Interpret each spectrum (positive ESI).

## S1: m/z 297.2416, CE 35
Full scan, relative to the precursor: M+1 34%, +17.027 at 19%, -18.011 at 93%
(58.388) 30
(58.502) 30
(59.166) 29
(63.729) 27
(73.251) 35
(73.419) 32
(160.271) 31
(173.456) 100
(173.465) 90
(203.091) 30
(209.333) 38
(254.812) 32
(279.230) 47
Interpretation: Likely formula C18H32O3 ([M+H]+, ion C18H33O3+). Much of the strong signal is not assigned to this ion. Retention time: 10.9 min.

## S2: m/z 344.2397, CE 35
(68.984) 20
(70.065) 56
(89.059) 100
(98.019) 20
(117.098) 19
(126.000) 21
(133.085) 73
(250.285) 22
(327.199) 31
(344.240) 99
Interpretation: No confident formula. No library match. The spectrum may be mixed. Retention time: 10.7 min.

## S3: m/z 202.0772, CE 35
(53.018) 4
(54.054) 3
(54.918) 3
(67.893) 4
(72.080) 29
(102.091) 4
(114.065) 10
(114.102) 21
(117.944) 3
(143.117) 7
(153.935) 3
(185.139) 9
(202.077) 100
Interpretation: No confident formula. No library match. The spectrum may be mixed. Retention time: 10.9 min.

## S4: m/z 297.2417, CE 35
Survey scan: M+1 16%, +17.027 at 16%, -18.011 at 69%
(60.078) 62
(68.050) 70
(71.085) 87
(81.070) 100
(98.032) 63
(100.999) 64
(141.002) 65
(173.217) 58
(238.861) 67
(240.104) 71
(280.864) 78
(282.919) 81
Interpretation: A weak lead: FA 18:2;O, C18H32O3, [M+H]+. Much of the strong signal is not assigned to this ion. Retention time: 10.7 min.

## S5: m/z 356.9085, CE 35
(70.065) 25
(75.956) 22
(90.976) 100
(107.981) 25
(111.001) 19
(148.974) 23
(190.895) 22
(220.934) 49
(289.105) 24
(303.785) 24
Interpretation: Reads as inorganic or metal-containing ion. Retention time: 10.9 min.

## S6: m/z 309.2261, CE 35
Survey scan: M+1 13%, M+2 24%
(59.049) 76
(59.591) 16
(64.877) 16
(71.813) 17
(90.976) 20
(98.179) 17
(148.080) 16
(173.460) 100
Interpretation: Tentatively PPG (5), CC(O)COC(C)COC(C)COC(C)COC(C)CO (C15H32O6, [M+H]+). Much of the strong signal is not assigned to this ion. Retention time: 10.5 min.

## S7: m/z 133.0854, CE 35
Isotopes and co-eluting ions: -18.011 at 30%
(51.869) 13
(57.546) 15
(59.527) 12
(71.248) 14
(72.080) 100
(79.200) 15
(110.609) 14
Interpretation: The ion is C6H13O3+. A better scan would help confirm this. Much of the strong signal is not assigned to this ion. Retention time: 10.6 min.

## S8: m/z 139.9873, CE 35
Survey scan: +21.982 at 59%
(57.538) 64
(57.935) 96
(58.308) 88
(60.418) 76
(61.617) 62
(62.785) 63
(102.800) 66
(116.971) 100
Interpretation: Reads as inorganic or metal-containing ion. Retention time: 10.8 min.

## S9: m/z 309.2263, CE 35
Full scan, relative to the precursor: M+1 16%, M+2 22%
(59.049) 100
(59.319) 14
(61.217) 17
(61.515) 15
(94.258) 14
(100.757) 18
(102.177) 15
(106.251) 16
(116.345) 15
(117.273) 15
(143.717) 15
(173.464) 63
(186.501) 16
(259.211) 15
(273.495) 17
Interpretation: Tentative composition C15H33O6+. A better scan would help confirm this. Much of the strong signal is not assigned to this ion. Retention time: 10.8 min.

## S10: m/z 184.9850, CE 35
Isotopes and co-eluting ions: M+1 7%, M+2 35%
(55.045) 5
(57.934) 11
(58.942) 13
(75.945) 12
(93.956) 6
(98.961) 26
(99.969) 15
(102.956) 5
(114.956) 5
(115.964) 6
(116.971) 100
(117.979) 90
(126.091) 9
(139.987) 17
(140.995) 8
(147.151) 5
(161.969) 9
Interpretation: Reads as inorganic or metal-containing ion. Retention time: 10.7 min.

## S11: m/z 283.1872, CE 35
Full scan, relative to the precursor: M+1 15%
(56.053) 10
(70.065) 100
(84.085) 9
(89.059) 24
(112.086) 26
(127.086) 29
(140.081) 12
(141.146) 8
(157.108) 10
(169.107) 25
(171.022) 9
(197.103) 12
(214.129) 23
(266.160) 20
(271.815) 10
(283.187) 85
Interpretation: Likely formula C12H22N6O2 ([M+H]+, ion C12H23N6O2+). Class: Carboxylic acids and derivatives. Retention time: 10.6 min.
Peak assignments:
  283.187: C12H23N6O2+ (precursor)
  266.160: C12H20N5O2+
  214.129: C8H16N5O2+
  197.103: C8H13N4O2+
  169.107: C7H13N4O+
  157.108: C6H13N4O+
  140.081: C6H10N3O+
  127.086: C6H11N2O+
  112.086: C5H10N3+
  70.065: C4H8N+

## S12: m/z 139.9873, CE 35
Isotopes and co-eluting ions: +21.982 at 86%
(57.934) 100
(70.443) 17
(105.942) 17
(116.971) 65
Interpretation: Reads as inorganic or metal-containing ion. A better scan would help confirm this. Retention time: 10.6 min.

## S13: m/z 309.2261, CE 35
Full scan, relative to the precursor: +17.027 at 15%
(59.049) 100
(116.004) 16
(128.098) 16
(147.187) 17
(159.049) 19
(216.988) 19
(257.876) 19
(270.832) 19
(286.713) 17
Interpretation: Tentatively PPG (5), CC(O)COC(C)COC(C)COC(C)COC(C)CO (C15H32O6, [M+H]+). Much of the strong signal is not assigned to this ion. Retention time: 10.6 min.

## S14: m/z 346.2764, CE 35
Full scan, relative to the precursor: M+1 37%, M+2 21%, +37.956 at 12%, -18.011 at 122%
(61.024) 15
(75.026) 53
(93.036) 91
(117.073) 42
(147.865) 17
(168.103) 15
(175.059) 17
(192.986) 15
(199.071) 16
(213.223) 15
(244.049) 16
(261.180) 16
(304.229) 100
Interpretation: Neutral losses: C3H6 to 304.229. Tentative formulas, best first: C19H40NO2S+ (48% of fragment height). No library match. Retention time: 10.9 min.

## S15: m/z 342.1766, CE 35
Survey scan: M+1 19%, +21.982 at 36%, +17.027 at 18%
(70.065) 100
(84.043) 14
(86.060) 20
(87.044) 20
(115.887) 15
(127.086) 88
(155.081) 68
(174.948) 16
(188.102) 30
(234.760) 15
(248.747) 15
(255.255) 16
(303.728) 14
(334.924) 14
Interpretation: No confident formula. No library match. Retention time: 10.7 min.

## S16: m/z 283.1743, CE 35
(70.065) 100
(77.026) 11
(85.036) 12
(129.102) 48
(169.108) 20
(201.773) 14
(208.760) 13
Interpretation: No confident formula. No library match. The spectrum may be mixed. Retention time: 10.7 min.

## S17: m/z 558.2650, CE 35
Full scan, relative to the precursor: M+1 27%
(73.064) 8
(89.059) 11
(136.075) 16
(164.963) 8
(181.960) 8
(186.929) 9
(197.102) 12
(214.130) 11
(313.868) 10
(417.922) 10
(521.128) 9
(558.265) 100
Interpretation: Likely formula C26H35N7O7 ([M+H]+, ion C26H36N7O7+). Class: Polypeptides. A better scan would help confirm this. Retention time: 10.8 min.
Peak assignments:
  558.265: C26H36N7O7+ (precursor)
  197.102: C8H13N4O2+
  136.075: C8H10NO+
  73.064: C4H9O+
Structure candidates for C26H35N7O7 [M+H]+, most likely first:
  N=C(N)NCCCC(NC(=O)CN)C(=O)NC(Cc1ccc(O)cc1)C(=O)NC(Cc1ccc(O)cc1)C(=O)O (in silico) 12%
  other 88%

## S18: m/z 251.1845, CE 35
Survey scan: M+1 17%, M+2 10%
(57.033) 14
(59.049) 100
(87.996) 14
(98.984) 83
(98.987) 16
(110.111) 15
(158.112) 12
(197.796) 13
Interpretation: The ion is C12H27O5+. A better scan would help confirm this. Much of the strong signal is not assigned to this ion. Retention time: 10.5 min.

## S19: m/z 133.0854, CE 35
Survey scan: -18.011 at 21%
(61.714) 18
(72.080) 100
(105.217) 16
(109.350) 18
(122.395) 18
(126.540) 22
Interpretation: The ion is C6H13O3+. A better scan would help confirm this. Much of the strong signal is not assigned to this ion. Retention time: 10.6 min.

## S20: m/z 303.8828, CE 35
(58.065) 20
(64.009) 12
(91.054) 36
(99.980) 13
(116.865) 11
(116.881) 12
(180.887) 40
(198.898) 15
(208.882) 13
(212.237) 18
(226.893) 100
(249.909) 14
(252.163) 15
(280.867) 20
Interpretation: Reads as inorganic or metal-containing ion. The spectrum may be mixed. Retention time: 10.6 min.

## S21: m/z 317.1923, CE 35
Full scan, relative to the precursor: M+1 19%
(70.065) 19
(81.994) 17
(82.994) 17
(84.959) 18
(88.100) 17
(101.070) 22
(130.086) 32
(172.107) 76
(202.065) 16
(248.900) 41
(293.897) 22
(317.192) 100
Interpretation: Tentative composition C12H25N6O4+. A better scan would help confirm this. Retention time: 10.5 min.

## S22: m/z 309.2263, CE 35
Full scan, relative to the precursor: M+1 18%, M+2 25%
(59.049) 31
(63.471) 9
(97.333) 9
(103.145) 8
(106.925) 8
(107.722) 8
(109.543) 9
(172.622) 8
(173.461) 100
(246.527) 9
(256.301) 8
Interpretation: Tentative composition C15H33O6+. Much of the strong signal is not assigned to this ion. Retention time: 10.8 min.

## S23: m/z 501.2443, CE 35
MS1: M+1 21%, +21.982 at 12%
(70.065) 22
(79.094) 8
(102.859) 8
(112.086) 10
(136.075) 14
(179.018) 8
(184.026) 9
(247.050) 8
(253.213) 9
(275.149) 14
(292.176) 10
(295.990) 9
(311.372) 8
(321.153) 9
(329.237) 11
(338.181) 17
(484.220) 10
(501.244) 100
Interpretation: Tentative composition C24H33N6O6+. Retention time: 10.6 min.
Peak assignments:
  501.244: C24H33N6O6+ (precursor)
  338.181: C15H24N5O4+
  321.153: C15H21N4O4+
  292.176: C14H22N5O2+
  275.149: C14H19N4O2+
  136.075: C8H10NO+
  112.086: C5H10N3+
  70.065: C4H8N+
Structure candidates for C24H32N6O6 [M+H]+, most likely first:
  Arg-Tyr-Tyr, NC(N)=NCCCC(N)C(=O)NC(Cc1ccc(O)cc1)C(=O)NC(Cc1ccc(O)cc1)C(=O)O 11%
  NC(N)=NCCCC(N)C(=O)Oc1ccc(CC(N)C(=O)Oc2ccc(CC(N)C(=O)O)cc2)cc1 3%
  tyrosyltyrosylarginine, NC(N)=NCCCC(NC(=O)C(Cc1ccc(O)cc1)NC(=O)C(N)Cc1ccc(O)cc1)C(=O)O 3%
  other 83%

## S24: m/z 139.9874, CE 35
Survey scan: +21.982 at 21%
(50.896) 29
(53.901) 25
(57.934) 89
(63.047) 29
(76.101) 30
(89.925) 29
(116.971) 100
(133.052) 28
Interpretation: Reads as inorganic or metal-containing ion. Retention time: 10.6 min.

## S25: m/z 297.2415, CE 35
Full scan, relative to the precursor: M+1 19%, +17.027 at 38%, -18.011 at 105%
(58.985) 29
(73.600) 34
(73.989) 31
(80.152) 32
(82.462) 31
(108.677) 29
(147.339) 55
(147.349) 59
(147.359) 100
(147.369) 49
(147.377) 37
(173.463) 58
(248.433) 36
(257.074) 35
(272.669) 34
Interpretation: Tentative composition C18H33O3+. Much of the strong signal is not assigned to this ion. Retention time: 10.6 min.

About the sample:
Organism or sample type: Homo sapiens
Instrument: Obitrap ID-X Tribrid
Study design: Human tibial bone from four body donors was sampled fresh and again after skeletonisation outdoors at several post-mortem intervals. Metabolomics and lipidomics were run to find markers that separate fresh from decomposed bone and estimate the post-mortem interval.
Material: tibial bone
Method: HILIC, positive ESI, metabolomics
Clinical group: deceased body donor
Time: 2-10 days (fresh, pre-placement)
Decomposition stage: Fresh
Study: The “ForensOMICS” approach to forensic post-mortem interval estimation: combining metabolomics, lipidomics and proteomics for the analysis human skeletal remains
